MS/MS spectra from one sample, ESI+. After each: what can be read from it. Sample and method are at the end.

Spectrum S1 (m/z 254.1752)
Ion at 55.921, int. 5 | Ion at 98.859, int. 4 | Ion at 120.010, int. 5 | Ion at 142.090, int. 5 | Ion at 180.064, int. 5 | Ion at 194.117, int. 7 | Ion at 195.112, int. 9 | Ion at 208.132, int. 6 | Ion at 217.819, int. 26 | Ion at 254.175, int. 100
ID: The ion is C14H24NO3+. A better scan would help confirm this. Retention 0.7 min.

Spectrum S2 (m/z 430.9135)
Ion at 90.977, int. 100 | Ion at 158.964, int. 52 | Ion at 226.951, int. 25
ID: Probably not a sample metabolite as such: salt cluster ion, C6H6O12Na7+. (p = 0.84). Retention 0.6 min.

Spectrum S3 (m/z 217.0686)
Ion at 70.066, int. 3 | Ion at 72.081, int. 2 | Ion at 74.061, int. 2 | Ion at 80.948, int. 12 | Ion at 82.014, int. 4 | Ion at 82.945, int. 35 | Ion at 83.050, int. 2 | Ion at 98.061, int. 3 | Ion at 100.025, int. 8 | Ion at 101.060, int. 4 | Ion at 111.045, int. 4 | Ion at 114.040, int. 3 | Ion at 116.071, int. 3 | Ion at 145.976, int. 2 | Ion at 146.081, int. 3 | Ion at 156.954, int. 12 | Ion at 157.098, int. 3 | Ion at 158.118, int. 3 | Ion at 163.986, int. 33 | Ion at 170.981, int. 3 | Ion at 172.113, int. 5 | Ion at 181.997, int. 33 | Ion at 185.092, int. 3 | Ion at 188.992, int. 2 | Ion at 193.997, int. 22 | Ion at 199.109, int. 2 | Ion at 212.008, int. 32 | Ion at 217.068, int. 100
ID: Tentative composition C7H14NaO6+. The call may need more than this one scan. Retention 0.7 min.

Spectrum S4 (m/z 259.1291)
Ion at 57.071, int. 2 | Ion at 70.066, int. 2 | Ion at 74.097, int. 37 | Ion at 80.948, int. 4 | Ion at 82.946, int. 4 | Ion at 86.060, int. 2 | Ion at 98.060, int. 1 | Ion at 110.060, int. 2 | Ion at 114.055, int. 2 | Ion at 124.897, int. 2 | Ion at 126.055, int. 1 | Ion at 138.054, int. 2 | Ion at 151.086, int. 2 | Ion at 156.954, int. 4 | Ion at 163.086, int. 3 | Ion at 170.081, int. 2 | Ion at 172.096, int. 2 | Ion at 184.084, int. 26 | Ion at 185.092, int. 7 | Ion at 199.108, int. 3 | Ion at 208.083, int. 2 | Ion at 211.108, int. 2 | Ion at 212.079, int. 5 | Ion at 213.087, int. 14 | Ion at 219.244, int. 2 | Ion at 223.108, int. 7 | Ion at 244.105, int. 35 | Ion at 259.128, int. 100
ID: Losses from the precursor: 2 H2O to 223.108, C2H6O to 213.087. Tentative formulas, best first: C11H19N2O5+, score 0.90. If right, neutral C11H18N2O5, [M+H]+. If C11H19N2O5+: fragments: 223.108 C11H15N2O3+, 213.087 C9H13N2O4+, 211.108 C10H15N2O3+, 199.108 C9H15N2O3+, 185.092 C8H13N2O3+, 170.081 C8H12NO3+, 151.086 C8H11N2O+, 138.054 C7H8NO2+, 114.055 C5H8NO2+, 110.060 C6H8NO+, 86.060 C4H8NO+, 74.097 C4H12N+, 70.066 C4H8N+, 57.071 C4H9+. Retention 0.7 min.

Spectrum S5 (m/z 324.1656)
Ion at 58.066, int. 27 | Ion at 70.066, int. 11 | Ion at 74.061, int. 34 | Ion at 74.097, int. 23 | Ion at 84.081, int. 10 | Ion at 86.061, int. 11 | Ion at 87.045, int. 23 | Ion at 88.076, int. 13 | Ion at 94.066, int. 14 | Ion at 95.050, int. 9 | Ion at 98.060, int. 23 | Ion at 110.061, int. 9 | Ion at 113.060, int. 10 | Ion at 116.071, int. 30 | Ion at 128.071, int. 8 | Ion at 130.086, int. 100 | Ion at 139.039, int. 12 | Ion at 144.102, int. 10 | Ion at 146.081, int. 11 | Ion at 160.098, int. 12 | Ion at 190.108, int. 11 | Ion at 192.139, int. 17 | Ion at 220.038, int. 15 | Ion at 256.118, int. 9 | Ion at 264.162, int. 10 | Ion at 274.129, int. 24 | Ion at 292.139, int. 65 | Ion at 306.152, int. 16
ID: The ion is C13H26NO8+. A better scan would help confirm this. (p = 0.94). Retention 0.7 min.
Fragment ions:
- m/z 58.066 C3H8N+
- m/z 70.066 C4H8N+
- m/z 74.061 C3H8NO+
- m/z 74.097 C4H12N+
- m/z 84.081 C5H10N+
- m/z 86.061 C4H8NO+
- m/z 87.045 C4H7O2+
- m/z 88.076 C4H10NO+
- m/z 94.066 C6H8N+
- m/z 95.050 C6H7O+
- m/z 98.060 C5H8NO+
- m/z 110.061 C6H8NO+
- m/z 113.060 C6H9O2+
- m/z 116.071 C5H10NO2+
- m/z 128.071 C6H10NO2+
- m/z 130.086 C6H12NO2+
- m/z 139.039 C7H7O3+
- m/z 144.102 C7H14NO2+
- m/z 146.081 C6H12NO3+
- m/z 160.098 C7H14NO3+
- m/z 190.108 C8H16NO4+
- m/z 192.139 C12H18NO+
- m/z 256.118 C12H18NO5+
- m/z 274.129 C12H20NO6+
- m/z 292.139 C12H22NO7+

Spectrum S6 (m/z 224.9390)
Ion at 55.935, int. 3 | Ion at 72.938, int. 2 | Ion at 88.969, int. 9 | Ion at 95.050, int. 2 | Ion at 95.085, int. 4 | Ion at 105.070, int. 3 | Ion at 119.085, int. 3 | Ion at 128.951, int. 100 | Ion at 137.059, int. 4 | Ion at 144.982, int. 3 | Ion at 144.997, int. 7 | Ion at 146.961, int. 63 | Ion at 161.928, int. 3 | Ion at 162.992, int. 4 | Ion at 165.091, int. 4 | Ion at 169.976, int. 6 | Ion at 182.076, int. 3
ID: Likely inorganic or metal-containing ion. (p = 0.80). Retention 0.8 min.

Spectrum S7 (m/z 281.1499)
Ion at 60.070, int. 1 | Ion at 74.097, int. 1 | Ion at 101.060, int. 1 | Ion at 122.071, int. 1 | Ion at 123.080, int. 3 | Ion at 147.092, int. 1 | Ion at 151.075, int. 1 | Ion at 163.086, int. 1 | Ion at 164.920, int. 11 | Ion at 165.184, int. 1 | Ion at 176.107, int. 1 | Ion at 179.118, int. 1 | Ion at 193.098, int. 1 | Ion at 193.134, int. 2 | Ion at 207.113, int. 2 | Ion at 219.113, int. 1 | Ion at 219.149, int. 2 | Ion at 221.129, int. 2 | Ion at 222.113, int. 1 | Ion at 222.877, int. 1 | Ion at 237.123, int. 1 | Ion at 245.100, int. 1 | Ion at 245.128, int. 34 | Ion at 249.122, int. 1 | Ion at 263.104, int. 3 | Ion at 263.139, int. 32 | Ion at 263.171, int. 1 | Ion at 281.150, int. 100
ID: The ion is C14H21N2O4+. Retention 0.7 min.

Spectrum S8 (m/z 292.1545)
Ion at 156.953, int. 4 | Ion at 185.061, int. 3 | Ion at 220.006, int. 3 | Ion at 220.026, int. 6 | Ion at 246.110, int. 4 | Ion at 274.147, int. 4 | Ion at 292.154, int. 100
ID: Tentative composition C16H22NO4+. A better scan would help confirm this. Retention 0.7 min.

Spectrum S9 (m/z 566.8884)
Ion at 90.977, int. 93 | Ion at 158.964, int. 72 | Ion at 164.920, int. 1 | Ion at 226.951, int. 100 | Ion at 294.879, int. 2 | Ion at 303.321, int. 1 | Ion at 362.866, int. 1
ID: Likely inorganic or metal-containing ion. (p = 0.80). Retention 0.6 min.

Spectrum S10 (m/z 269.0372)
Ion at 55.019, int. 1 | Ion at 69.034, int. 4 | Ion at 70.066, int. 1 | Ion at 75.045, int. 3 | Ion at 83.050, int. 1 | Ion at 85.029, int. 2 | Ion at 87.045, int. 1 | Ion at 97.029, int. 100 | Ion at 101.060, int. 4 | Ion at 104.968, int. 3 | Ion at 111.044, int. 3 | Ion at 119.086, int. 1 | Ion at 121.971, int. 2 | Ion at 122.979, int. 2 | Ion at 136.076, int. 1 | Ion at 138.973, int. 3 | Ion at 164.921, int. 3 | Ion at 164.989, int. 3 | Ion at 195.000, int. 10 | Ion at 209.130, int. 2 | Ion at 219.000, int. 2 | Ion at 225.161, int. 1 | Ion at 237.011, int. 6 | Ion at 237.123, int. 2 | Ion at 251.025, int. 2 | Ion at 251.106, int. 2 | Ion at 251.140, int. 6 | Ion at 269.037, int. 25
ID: Tentative formulas, best first: C14H9N2O2S+, score 0.11. Retention 0.6 min.

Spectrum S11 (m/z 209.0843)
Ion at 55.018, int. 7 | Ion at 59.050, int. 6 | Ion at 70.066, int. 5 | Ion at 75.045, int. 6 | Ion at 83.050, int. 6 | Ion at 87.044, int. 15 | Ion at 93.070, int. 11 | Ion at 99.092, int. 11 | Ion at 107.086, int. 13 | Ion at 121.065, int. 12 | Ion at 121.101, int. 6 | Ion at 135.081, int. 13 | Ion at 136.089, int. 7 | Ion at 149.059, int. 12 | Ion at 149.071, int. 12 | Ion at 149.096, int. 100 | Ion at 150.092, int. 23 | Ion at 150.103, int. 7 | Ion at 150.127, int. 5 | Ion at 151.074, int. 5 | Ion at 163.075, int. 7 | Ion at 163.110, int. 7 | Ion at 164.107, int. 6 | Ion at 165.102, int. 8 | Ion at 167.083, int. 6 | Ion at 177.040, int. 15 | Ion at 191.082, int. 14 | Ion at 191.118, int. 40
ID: Fragments with one fitting formula: 150.103 C8H12N3+, 121.101 C9H13+, 107.086 C8H11+, 93.070 C7H9+, 87.044 C4H7O2+, 75.045 C3H7O2+, 70.066 C4H8N+, 59.050 C3H7O+. Retention 0.6 min.

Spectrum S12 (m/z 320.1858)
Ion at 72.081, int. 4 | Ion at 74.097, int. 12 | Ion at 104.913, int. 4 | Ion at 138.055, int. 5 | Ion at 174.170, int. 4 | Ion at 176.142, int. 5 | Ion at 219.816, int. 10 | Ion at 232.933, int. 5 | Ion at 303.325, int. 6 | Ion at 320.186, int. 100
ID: Tentative composition C18H26NO4+. A better scan would help confirm this. Retention 0.7 min.

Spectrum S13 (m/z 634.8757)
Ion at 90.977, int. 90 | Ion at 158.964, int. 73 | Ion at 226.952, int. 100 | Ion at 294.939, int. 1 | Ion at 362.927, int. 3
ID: Likely inorganic or metal-containing ion. (p = 0.80). Retention 0.6 min.

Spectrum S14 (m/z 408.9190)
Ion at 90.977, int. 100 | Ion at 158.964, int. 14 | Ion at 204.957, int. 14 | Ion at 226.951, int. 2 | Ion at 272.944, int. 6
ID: Likely inorganic or metal-containing ion. (p = 0.80). Retention 0.6 min.

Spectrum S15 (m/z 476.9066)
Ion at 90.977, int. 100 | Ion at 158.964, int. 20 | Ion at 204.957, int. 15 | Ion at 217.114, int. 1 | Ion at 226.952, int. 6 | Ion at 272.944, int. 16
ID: Likely inorganic or metal-containing ion. (p = 0.80). Retention 0.6 min.

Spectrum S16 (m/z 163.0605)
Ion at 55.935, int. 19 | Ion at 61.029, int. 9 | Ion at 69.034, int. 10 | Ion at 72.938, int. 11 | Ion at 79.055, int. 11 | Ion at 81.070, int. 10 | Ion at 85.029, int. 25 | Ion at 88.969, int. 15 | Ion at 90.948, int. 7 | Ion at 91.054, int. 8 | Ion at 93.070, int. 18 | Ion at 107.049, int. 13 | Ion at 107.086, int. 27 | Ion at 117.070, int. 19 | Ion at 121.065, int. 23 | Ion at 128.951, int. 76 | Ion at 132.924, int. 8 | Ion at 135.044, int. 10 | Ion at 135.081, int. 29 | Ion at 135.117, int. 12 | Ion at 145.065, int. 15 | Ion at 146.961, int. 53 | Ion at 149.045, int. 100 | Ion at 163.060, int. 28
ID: The ion is C6H11O5+. A better scan would help confirm this. Much of the strong signal is not assigned to this ion. Retention 0.8 min.

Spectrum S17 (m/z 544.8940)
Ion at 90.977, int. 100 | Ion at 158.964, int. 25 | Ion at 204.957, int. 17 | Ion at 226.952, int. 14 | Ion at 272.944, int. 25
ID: Likely inorganic or metal-containing ion. (p = 0.80). Retention 0.6 min.

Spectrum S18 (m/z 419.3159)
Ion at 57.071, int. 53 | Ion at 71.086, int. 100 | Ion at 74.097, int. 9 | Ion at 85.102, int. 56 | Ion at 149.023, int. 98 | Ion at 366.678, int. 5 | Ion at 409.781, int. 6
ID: C26H43O4+; most likely C26H42O4 as [M+H]+. No structure assigned. (p = 0.98). Retention 0.7 min.
Chance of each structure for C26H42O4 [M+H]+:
- 30% Diisononyl phthalate, CC(C)CCCCCCOC(=O)c1ccccc1C(=O)OCCCCCCC(C)C
- 5% Bis(3,5,5-trimethylhexyl) phthalate, CC(CCOC(=O)c1ccccc1C(=O)OCCC(C)CC(C)(C)C)CC(C)(C)C
- 3% bis(2,4-dimethylheptyl) benzene-1,2-dicarboxylate, CCCC(C)CC(C)COC(=O)c1ccccc1C(=O)OCC(C)CC(C)CCC
- 62% other
Fragment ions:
- m/z 57.071 C4H9+
- m/z 71.086 C5H11+
- m/z 85.102 C6H13+
- m/z 149.023 C8H5O3+

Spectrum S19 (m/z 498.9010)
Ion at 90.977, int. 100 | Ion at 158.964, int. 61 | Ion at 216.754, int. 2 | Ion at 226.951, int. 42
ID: Probably not a sample metabolite as such: salt cluster ion, C7H3O10F6Na6+. (p = 0.96). Retention 0.6 min.

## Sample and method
Source given for the study: environmental samples
Mass spectrometer: Q Exactive HF
Preparation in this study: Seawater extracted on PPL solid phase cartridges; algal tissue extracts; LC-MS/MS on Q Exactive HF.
Extract: PPL solid phase extraction
Setting: kelp forest site 2
Material: seawater dissolved organic matter
Water position: Benthos
Data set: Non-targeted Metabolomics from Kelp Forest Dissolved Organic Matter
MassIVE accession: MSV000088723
